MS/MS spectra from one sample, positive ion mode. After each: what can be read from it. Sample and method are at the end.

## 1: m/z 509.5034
{"peaks": [[226.2176,111,"C14H28NO+"],[254.2479,961,"C16H32NO+"],[255.2528,188],[271.2744,198,"C16H35N2O+"],[281.2977,121],[282.2782,1000,"C18H36NO+"],[283.2796,183],[299.3055,213,"C18H39N2O+"],[310.3121,98],[509.5077,91,"C32H65N2O2+ (precursor)"]]}
Identity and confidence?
[M+H]+ of C32H64N2O2; a weak lead is N-[2-(tetradecanoylamino)ethyl]hexadecanamide, CCCCCCCCCCCCCCCC(=O)NCCNC(=O)CCCCCCCCCCCCC or something close to it. Confidence 0.50. Observed at 671 s.
Structure candidates for C32H64N2O2 [M+H]+, most likely first: 0.50 N-[2-(tetradecanoylamino)ethyl]hexadecanamide, CCCCCCCCCCCCCCCC(=O)NCCNC(=O)CCCCCCCCCCCCC | 0.50 none of these

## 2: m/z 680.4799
{"peaks": [[383.3154,116],[439.2046,157,"C26H32O4P+"],[495.2677,900,"C30H40O4P+"],[496.2689,238],[551.3311,1000,"C34H48O4P+"],[552.3317,348],[607.3903,822,"C38H56O4P+ (C4H11N lost)"],[608.3976,343,"C38H57O4P+•"],[663.4560,584,"C42H64O4P+ (NH3 lost)"],[664.4542,300]]}
Which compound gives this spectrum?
[M+NH4]+ of C42H63O4P, probably Tris(2,4-di-tert-butylphenyl)phosphate, CC(C)(C)c1ccc(OP(=O)(Oc2ccc(C(C)(C)C)cc2C(C)(C)C)Oc2ccc(C(C)(C)C)cc2C(C)(C)C)c(C(C)(C)C)c1. Confidence 0.74. Observed at 708 s.
Structure candidates for C42H63O4P [M+NH4]+, most likely first: 0.74 Tris(2,4-di-tert-butylphenyl)phosphate, CC(C)(C)c1ccc(OP(=O)(Oc2ccc(C(C)(C)C)cc2C(C)(C)C)Oc2ccc(C(C)(C)C)cc2C(C)(C)C)c(C(C)(C)C)c1 | 0.26 none of these

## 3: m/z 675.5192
{"peaks": [[293.2115,77,"C18H29O3+"],[321.2414,125],[355.2881,90],[383.3146,53],[409.3297,57,"C23H46NaO4+"],[419.2792,38],[447.3077,56,"C25H44NaO5+"],[587.4702,89],[673.4977,54],[675.5184,1000,"C39H72NaO7+ (precursor)"]]}
Best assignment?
Ion formula probably C39H72NaO7+. Observed at 695 s.

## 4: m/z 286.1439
{"peaks": [[115.0532,195],[135.0431,439],[143.0490,204,"C10H7O+"],[171.0444,235,"C11H7O2+"],[173.0567,59],[201.0544,1000,"C12H9O3+ (C5H11N lost)"],[202.0570,107],[228.8955,75],[284.3322,75],[286.1437,138,"C17H20NO3+ (precursor)"]]}
Annotation?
Ion formula C17H20NO3+; adduct and structure open. This scan alone may not settle the call. Confidence 0.96. Observed at 665 s.

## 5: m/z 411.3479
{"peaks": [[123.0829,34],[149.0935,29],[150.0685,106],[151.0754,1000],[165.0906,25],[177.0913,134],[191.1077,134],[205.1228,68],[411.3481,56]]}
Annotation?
Tentative formulas, best first: C25H47O4+ (63% of fragment height). Top candidate: [M+H]+ of C25H46O4. Under C25H47O4+: fragment formulas: 205.1228 C13H17O2+, 191.1077 C12H15O2+, 177.0913 C11H13O2+, 151.0754 C9H11O2+. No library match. Observed at 653 s.

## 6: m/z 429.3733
{"peaks": [[149.0956,109,"C10H13O+"],[163.1123,126,"C11H15O+"],[165.0910,1000,"C10H13O2+"],[166.0945,110],[167.0699,59],[177.0912,178,"C11H13O2+"],[191.1060,163,"C12H15O2+"],[205.1220,167,"C13H17O2+"],[219.1382,86,"C14H19O2+"],[429.3726,162,"C29H49O2+ (precursor)"]]}
Best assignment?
Ion C29H49O2+, likely [M+H]+ of C29H48O2; structure open. Confidence 0.73. Observed at 639 s.
Structure candidates for C29H48O2 [M+H]+, most likely first: 0.30 C=C(C)CCCC(C)CCCC(C)CCCC1(C)CCc2c(C)c(O)c(C)c(C)c2O1 | 0.03 C=C(C)C(CCC(C)CCCC(C)C)CCC1(C)CCc2c(C)c(O)c(C)c(C)c2O1 | 0.67 none of these

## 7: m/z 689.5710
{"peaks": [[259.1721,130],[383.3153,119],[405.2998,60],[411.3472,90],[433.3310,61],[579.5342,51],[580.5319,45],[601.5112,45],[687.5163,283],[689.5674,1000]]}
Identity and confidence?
Ion formula probably C41H78NaO6+. Observed at 684 s.

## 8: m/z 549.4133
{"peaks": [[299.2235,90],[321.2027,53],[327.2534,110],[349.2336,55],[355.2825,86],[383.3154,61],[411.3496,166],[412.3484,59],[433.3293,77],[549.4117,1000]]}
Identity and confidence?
Ion formula C31H58NaO6+; adduct and structure open. This scan alone may not settle the call. Observed at 672 s.

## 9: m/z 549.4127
{"peaks": [[271.1890,108,"C13H28NaO4+"],[293.1732,86,"C15H26NaO4+"],[299.2220,94,"C17H31O4+"],[355.2859,51,"C21H39O4+"],[383.3174,69,"C23H43O4+"],[405.3004,36],[439.3790,158,"C27H51O4+"],[440.3868,59],[461.3613,67],[549.4128,1000,"C31H58NaO6+ (precursor)"]]}
Best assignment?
Ion formula probably C31H58NaO6+. Observed at 677 s.

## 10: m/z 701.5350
{"peaks": [[293.2098,76,"C16H30NaO3+"],[321.2473,25],[381.2977,101,"C21H42NaO4+"],[382.3033,22],[409.3283,66,"C23H46NaO4+"],[410.3405,32],[419.2775,42,"C23H40NaO5+"],[613.4838,64,"C39H65O5+ (C2H9NaO2 lost)"],[699.5207,65],[701.5347,1000,"C41H74NaO7+ (precursor)"]]}
What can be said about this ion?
Ion formula probably C41H74NaO7+. Observed at 699 s.

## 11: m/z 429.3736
{"peaks": [[149.0964,104,"C10H13O+"],[163.1127,117,"C11H15O+"],[164.0832,115,"C10H12O2+•"],[165.0912,1000,"C10H13O2+"],[166.0940,116],[177.0919,136,"C11H13O2+"],[191.1064,149,"C12H15O2+"],[205.1221,176,"C13H17O2+"],[219.1384,68,"C14H19O2+"],[429.3757,139,"C29H49O2+ (precursor)"]]}
What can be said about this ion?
Ion C29H49O2+, likely [M+H]+ of C29H48O2; structure open. Confidence 0.74. Observed at 634 s.
Structure candidates for C29H48O2 [M+H]+, most likely first: 0.30 C=C(C)CCCC(C)CCCC(C)CCCC1(C)CCc2c(C)c(O)c(C)c(C)c2O1 | 0.03 C=C(C)C(CCC(C)CCCC(C)C)CCC1(C)CCc2c(C)c(O)c(C)c(C)c2O1 | 0.67 none of these

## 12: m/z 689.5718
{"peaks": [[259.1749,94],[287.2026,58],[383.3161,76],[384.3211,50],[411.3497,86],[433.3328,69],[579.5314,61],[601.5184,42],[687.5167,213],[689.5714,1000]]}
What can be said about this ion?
Ion formula probably C41H78NaO6+. Observed at 685 s.

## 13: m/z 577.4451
{"peaks": [[155.1440,43,"C10H19O+"],[327.2547,70,"C19H35O4+"],[349.2347,70,"C19H34NaO4+"],[355.2791,48],[383.3162,64,"C23H43O4+"],[411.3489,73,"C25H47O4+"],[433.3307,38,"C25H46NaO4+"],[439.3811,111],[440.3801,36],[577.4440,1000,"C33H62NaO6+ (precursor)"]]}
Which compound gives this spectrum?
Ion formula C33H62NaO6+; adduct and structure open. This scan alone may not settle the call. Confidence 0.91. Observed at 701 s.

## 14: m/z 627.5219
{"peaks": [[327.2546,371,"C19H35O4+"],[328.2540,92],[355.2846,390,"C21H39O4+"],[356.2884,119],[409.3328,257,"C25H45O4+"],[410.3353,82],[493.4240,315,"C31H57O4+"],[542.0142,80],[624.0350,1000],[625.0368,208]]}
What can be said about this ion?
Ion formula probably C37H71O7+. This scan alone may not settle the call. Confidence 0.68. Observed at 664 s.

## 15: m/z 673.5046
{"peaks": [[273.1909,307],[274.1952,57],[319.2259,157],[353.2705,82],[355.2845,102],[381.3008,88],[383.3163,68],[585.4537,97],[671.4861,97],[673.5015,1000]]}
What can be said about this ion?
Ion formula probably C39H70NaO7+. This scan alone may not settle the call. Observed at 673 s.

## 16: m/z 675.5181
{"peaks": [[293.2080,86,"C16H30NaO3+"],[321.2420,97,"C20H33O3+"],[355.2839,83,"C21H39O4+"],[383.3140,70,"C21H44NaO4+"],[447.3113,75],[448.3067,38],[559.4335,45,"C33H60NaO5+"],[587.4649,67],[673.4988,133],[675.5164,1000,"C39H72NaO7+ (precursor)"]]}
What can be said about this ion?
Ion formula C39H72NaO7+; adduct and structure open. Class: Glycerolipids. Confidence 0.91. Observed at 693 s.

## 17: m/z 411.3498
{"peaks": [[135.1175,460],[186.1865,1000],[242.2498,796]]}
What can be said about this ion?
Ion formula C25H47O4+; adduct and structure open. Possibly formed in the source. Observed at 666 s.

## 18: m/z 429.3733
{"peaks": [[149.0963,123,"C10H13O+"],[163.1122,132,"C11H15O+"],[164.0821,128],[165.0911,1000,"C10H13O2+"],[166.0939,96],[177.0906,155,"C11H13O2+"],[191.1054,173],[205.1224,156,"C13H17O2+"],[219.1371,71,"C14H19O2+"],[429.3735,125,"C29H49O2+ (precursor)"]]}
Identity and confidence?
Ion C29H49O2+, likely [M+H]+ of C29H48O2; structure open. Confidence 0.74. Observed at 636 s.
Structure candidates for C29H48O2 [M+H]+, most likely first: 0.30 C=C(C)CCCC(C)CCCC(C)CCCC1(C)CCc2c(C)c(O)c(C)c(C)c2O1 | 0.03 C=C(C)C(CCC(C)CCCC(C)C)CCC1(C)CCc2c(C)c(O)c(C)c(C)c2O1 | 0.67 none of these

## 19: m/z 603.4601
{"peaks": [[299.2231,117,"C17H31O4+"],[300.2248,33],[321.2072,57,"C19H29O4+"],[355.2891,22],[409.3292,44,"C23H46NaO4+"],[493.4248,108],[494.4225,27],[495.4363,32],[515.4102,49,"C33H55O4+ (C2H9NaO2 lost)"],[603.4593,1000,"C35H64NaO6+ (precursor)"]]}
Which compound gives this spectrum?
Ion formula probably C35H64NaO6+. Observed at 709 s.

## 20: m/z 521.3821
{"peaks": [[99.0806,48,"C6H11O+"],[243.1589,165,"C13H23O4+"],[265.1446,66,"C15H21O4+"],[271.1904,46,"C15H27O4+"],[383.3132,105,"C21H44NaO4+"],[384.3175,37],[411.3460,208],[412.3505,96],[433.3309,87],[521.3810,1000,"C29H54NaO6+ (precursor)"]]}
Which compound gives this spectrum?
Ion formula probably C29H54NaO6+. Observed at 651 s.

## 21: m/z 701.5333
{"peaks": [[293.2107,45,"C18H29O3+"],[319.2237,38,"C18H32NaO3+"],[321.2404,48,"C18H34NaO3+"],[381.3009,54,"C23H41O4+"],[383.3132,49,"C21H44NaO4+"],[409.3366,67],[419.2763,66,"C23H40NaO5+"],[420.2965,39],[699.5143,171],[701.5315,1000,"C41H74NaO7+ (precursor)"]]}
What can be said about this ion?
Ion formula probably C41H74NaO7+. This scan alone may not settle the call. Confidence 0.80. Observed at 697 s.

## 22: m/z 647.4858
{"peaks": [[293.2091,127,"C16H30NaO3+"],[321.2384,134],[327.2542,108,"C19H35O4+"],[355.2855,116,"C21H39O4+"],[381.3032,44],[447.3018,46],[531.4037,49,"C31H56NaO5+"],[559.4355,91],[645.4714,124],[647.4860,1000,"C37H68NaO7+ (precursor)"]]}
What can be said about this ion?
Ion formula probably C37H68NaO7+. This scan alone may not settle the call. Confidence 0.75. Observed at 667 s.

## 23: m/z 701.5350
{"peaks": [[273.1906,61],[319.2255,207,"C18H32NaO3+"],[321.2376,61],[381.3040,73],[383.3145,72],[384.3242,63],[409.3300,113],[445.2941,63,"C25H42NaO5+"],[615.4960,63,"C37H68NaO5+ (C4H6O2 lost)"],[701.5298,1000,"C41H74NaO7+ (precursor)"]]}
What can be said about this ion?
Ion formula probably C41H74NaO7+. Observed at 705 s.

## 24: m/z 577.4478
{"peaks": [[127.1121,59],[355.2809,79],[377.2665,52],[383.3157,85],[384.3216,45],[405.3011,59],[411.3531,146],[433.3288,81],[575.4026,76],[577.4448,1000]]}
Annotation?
Ion formula probably C33H62NaO6+. This scan alone may not settle the call. Observed at 700 s.

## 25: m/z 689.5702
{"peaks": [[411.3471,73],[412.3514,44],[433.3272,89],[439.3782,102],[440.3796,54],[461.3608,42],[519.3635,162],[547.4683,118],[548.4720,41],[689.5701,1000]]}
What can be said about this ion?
Ion formula probably C41H78NaO6+. Observed at 633 s.

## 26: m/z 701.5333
{"peaks": [[293.2088,81,"C16H30NaO3+"],[319.2256,109,"C18H32NaO3+"],[381.3008,92,"C23H41O4+"],[383.3145,51],[409.3302,159],[410.3353,54],[613.4836,74,"C39H65O5+ (C2H9NaO2 lost)"],[615.4948,49,"C37H68NaO5+ (C4H6O2 lost)"],[699.5154,65],[701.5323,1000,"C41H74NaO7+ (precursor)"]]}
What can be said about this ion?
Ion formula probably C41H74NaO7+. Observed at 702 s.

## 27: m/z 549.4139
{"peaks": [[327.2540,132,"C19H35O4+"],[328.2571,62],[349.2370,81],[355.2826,141,"C19H40NaO4+"],[377.2656,67,"C21H38NaO4+"],[383.3166,129,"C23H43O4+"],[411.3468,162,"C25H47O4+"],[412.3564,61],[433.3293,67,"C25H46NaO4+"],[549.4140,1000,"C31H58NaO6+ (precursor)"]]}
Identity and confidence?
Ion formula probably C31H58NaO6+. Observed at 671 s.

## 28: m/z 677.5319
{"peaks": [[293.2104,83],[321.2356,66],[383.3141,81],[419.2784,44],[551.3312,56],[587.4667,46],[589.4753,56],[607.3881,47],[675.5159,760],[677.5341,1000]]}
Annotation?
Ion formula probably C39H74NaO7+. Observed at 703 s.

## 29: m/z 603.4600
{"peaks": [[99.0795,35,"C6H11O+"],[127.1129,55],[299.2215,118,"C17H31O4+"],[321.2042,78,"C17H30NaO4+"],[381.3010,52,"C23H41O4+"],[437.3615,108],[459.3411,40],[465.3927,109],[601.4674,36],[603.4587,1000,"C35H64NaO6+ (precursor)"]]}
What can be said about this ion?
Ion formula probably C35H64NaO6+. Observed at 705 s.

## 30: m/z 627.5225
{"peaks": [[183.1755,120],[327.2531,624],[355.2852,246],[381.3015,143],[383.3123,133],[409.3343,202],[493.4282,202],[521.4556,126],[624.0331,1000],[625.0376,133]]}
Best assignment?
Ion formula probably C37H71O7+. This scan alone may not settle the call. Observed at 666 s.

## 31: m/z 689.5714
{"peaks": [[409.3291,49,"C23H46NaO4+"],[411.3508,68],[433.3370,65],[439.3773,92],[461.3629,44],[519.3670,379,"C29H52NaO6+"],[520.3679,111],[547.4731,84,"C35H63O4+"],[548.4770,51],[689.5687,1000,"C41H78NaO6+ (precursor)"]]}
Identity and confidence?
Ion C41H78NaO6+, likely [M+Na]+ of C41H78O6; structure open. Confidence 0.90. Observed at 631 s.

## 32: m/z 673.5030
{"peaks": [[211.2047,54],[319.2229,69],[355.2832,140],[356.2862,87],[381.3060,46],[383.3162,76,"C23H43O4+"],[445.2946,58,"C25H42NaO5+"],[547.4758,66],[585.4487,77,"C35H62NaO5+ (C4H8O2 lost)"],[673.5042,1000,"C39H70NaO7+ (precursor)"]]}
What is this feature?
Ion formula probably C39H70NaO7+. Observed at 681 s.

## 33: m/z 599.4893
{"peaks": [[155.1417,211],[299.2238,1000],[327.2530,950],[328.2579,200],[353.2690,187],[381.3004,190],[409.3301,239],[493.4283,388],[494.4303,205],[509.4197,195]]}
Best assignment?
Ion formula C35H67O7+; adduct and structure open. This scan alone may not settle the call. Observed at 645 s.

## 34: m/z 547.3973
{"peaks": [[243.1594,46,"C13H23O4+"],[265.1398,24],[298.3441,25],[409.3286,56,"C23H46NaO4+"],[437.3636,85,"C27H49O4+"],[438.3622,50],[459.3440,69,"C27H48NaO4+ (C4H8O2 lost)"],[494.0059,57],[545.3978,79],[547.3977,1000,"C31H56NaO6+ (precursor)"]]}
What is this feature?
Ion formula probably C31H56NaO6+. Observed at 652 s.

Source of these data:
Source given for the study: food metagenome
MS platform: maXis
This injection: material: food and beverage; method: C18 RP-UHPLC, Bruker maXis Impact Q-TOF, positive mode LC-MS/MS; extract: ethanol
Data set: Global Foodomics dataset 3500
